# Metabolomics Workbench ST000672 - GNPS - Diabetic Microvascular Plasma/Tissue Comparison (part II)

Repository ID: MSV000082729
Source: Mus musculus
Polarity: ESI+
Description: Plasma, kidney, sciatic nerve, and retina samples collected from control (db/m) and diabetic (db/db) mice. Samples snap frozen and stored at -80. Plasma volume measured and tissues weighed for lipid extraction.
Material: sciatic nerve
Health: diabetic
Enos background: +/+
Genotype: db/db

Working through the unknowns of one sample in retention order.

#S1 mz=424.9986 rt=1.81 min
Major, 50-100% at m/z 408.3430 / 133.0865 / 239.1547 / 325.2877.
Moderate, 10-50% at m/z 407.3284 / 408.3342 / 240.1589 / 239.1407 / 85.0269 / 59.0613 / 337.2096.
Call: Fragments with one fitting formula: 133.0865 C6H13O3+, 59.0613 C2H7N2+. No formula scored well. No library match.

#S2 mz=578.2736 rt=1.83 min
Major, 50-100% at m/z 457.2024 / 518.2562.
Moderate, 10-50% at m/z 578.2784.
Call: Losses from the precursor: C2H4O2 to 518.2562. Candidate ion formulas, none certain: C33H40NO8+ (80% of fragment height). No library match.

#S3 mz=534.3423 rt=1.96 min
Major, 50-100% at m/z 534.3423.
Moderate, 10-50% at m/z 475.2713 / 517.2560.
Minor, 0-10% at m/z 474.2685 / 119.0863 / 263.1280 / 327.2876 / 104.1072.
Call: Losses from the precursor: C3H9N to 475.2713. Fragments with one fitting formula: 119.0863 C9H11+, 104.1072 C5H14NO+. No formula scored well. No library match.
